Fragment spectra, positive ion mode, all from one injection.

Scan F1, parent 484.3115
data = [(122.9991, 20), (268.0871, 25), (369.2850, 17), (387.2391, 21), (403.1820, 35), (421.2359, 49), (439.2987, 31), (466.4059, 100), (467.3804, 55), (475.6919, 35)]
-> Tentative composition C22H46NO10+. A better scan would help confirm this. Much of the strong signal is not assigned to this ion. Retention 3.1 min.

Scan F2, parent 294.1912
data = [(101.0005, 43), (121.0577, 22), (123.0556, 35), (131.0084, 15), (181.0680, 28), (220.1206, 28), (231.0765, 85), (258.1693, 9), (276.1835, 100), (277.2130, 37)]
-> Tentative composition C13H28NO6+. A better scan would help confirm this. Much of the strong signal is not assigned to this ion. Retention 3.2 min.

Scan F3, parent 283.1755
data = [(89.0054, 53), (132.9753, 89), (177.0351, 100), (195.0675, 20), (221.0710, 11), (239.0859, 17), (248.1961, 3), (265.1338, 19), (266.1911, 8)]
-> Composition C12H27O7+; not identified further. A better scan would help confirm this. Much of the strong signal is not assigned to this ion. Retention 3.2 min.

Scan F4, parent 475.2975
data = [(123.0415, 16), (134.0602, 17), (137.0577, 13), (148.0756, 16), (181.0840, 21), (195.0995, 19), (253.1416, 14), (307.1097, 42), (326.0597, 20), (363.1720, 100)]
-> Composition C28H44O4P+; not identified further. A better scan would help confirm this. Retention 3.2 min.

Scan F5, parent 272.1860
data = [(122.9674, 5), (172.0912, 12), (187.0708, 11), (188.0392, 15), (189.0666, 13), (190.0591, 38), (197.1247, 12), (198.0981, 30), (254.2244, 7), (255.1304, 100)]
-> Tentative composition C14H26NO4+. A better scan would help confirm this. Much of the strong signal is not assigned to this ion. Retention 3.3 min.

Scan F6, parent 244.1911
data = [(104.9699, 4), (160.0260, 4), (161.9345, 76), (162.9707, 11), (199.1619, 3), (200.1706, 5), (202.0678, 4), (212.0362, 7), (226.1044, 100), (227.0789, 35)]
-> Tentative composition C13H26NO3+. A better scan would help confirm this. Much of the strong signal is not assigned to this ion. Retention 3.3 min.

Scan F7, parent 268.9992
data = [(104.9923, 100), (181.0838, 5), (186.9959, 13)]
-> Likely salt cluster ion: C6H9O6Na4+. Estimated probability 0.97. Retention 3.3 min.

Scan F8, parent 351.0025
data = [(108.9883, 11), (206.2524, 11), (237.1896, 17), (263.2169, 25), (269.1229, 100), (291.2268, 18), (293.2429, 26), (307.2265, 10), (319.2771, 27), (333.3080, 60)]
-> Likely salt cluster ion: C8H12O8Na5+. A better scan would help confirm this. Estimated probability 0.72. Retention 3.3 min.

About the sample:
Organism: Homo sapiens
Instrument: LTQ Orbitrap Velos
This injection: material: Calu-3 2B4 cells; time: 0 hours; treatment: MERS-CoV delta16 mutant infection; method: lipidomics, positive mode
Data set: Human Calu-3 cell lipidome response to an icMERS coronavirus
